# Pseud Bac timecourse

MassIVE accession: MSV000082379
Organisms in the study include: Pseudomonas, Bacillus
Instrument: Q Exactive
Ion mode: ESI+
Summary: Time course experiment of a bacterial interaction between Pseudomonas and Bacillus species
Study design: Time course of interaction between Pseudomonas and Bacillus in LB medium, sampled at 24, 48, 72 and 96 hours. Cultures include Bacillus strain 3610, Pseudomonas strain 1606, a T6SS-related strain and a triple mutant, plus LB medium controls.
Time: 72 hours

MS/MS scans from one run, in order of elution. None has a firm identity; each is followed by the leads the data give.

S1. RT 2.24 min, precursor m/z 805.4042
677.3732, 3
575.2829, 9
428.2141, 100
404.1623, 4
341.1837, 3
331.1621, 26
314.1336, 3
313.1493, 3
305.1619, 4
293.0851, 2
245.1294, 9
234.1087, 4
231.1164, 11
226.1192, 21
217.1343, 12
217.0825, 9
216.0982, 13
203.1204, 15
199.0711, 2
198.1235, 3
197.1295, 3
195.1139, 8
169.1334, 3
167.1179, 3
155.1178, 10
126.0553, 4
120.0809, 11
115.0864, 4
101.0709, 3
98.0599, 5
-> Low-mass fragments fit 155.1178 C8H15N2O+, 120.0809 C8H10N+. Formula: undetermined. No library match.

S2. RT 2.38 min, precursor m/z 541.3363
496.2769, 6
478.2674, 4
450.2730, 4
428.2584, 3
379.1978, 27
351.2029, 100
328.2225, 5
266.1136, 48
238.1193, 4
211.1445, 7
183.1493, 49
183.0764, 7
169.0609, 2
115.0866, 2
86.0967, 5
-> Ranked ion formulas (unconfirmed): C28H46N4NaO5+ (97% of fragment height). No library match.

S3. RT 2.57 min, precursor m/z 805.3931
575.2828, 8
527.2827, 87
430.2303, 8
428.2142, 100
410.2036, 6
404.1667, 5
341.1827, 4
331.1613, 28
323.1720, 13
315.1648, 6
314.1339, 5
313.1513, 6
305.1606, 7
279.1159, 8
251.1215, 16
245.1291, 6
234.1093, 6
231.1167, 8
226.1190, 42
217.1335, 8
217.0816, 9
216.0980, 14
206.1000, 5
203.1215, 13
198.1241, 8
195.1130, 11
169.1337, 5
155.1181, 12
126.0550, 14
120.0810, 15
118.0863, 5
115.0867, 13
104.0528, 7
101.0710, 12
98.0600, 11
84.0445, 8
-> Likely formula C37H56N8O10S ([M+H]+, ion C37H57N8O10S+). Confidence 0.86.
Fragment ions: 226.1190: C10H16N3O3+; 217.1335: C13H17N2O+; 217.0816: C8H13N2O5+; 216.0980: C8H14N3O4+; 203.1215: C9H19N2OS+; 198.1241: C9H16N3O2+; 169.1337: C9H17N2O+; 155.1181: C8H15N2O+; 126.0550: C6H8NO2+; 120.0810: C8H10N+; 118.0863: C5H12NO2+; 115.0867: C5H11N2O+; 104.0528: C4H10NS+; 101.0710: C4H9N2O+; 98.0600: C5H8NO+; 84.0445: C4H6NO+

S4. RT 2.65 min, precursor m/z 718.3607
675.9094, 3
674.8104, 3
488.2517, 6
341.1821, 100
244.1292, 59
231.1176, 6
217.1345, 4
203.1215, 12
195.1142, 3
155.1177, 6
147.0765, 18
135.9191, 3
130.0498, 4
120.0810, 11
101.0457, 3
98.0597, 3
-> [M+H]+ of C34H51N7O8S; a weak lead is CSCCC(NC(=O)C(N)C(C)C)C(=O)NC(Cc1ccccc1)C(=O)N1CCCC1C(=O)N1CCCC1C(=O)NC(CCC(N)=O)C(=O)O or something close to it. Likely class: Polypeptides. Confidence 0.51.
Fragment ions: 341.1821: C15H25N4O5+; 244.1292: C10H18N3O4+; 231.1176: C18H15+; 203.1215: C9H19N2OS+; 155.1177: C8H15N2O+; 147.0765: C5H11N2O3+; 120.0810: C8H10N+
Possible structures for C34H51N7O8S [M+H]+ (probability): CCC(C)C(NC(=O)C(N)CSC)C(=O)NC(Cc1ccccc1)C(=O)N1CCCC1C(=O)N1CCCC1C(=O)NC(CCC(N)=O)C(=O)O (in silico) 0.06; CSCCC(NC(=O)C(N)C(C)C)C(=O)NC(Cc1ccccc1)C(=O)N1CCCC1C(=O)N1CCCC1C(=O)NC(CCC(N)=O)C(=O)O 0.05; other 0.89

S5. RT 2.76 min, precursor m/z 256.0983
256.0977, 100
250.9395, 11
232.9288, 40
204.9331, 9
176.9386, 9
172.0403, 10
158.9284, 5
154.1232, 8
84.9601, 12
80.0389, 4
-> Composition C10H19NNaO3S+; not identified further. This ion alone may not settle the call.

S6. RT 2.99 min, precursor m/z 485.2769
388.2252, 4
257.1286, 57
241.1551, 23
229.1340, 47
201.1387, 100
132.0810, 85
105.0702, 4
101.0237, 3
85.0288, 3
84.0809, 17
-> Likely formula C26H36N4O5 ([M+H]+, ion C26H37N4O5+). Likely class: Carboxylic acids and derivatives. Confidence 0.85.
Fragment ions: 257.1286: C15H17N2O2+; 241.1551: C12H21N2O3+; 229.1340: C14H17N2O+; 201.1387: C13H17N2+; 132.0810: C9H10N+; 84.0809: C5H10N+

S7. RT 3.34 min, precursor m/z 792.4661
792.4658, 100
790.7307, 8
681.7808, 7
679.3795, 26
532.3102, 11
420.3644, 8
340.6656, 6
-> Likely formula C40H63N7O8 ([M+Na]+, ion C40H63N7NaO8+). This ion alone may not settle the call. Confidence 0.70.

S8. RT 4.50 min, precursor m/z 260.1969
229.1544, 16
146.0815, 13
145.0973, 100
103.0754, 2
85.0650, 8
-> Losses from the precursor: CH5N to 229.1544. Ranked ion formulas (unconfirmed): C12H26N3O3+ (86% of fragment height). The first would be C12H25N3O3 as [M+H]+. Under C12H26N3O3+: fragments: 229.1544 C11H21N2O3+, 146.0815 C6H12NO3+, 145.0973 C6H13N2O2+, 85.0650 C5H9O+. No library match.
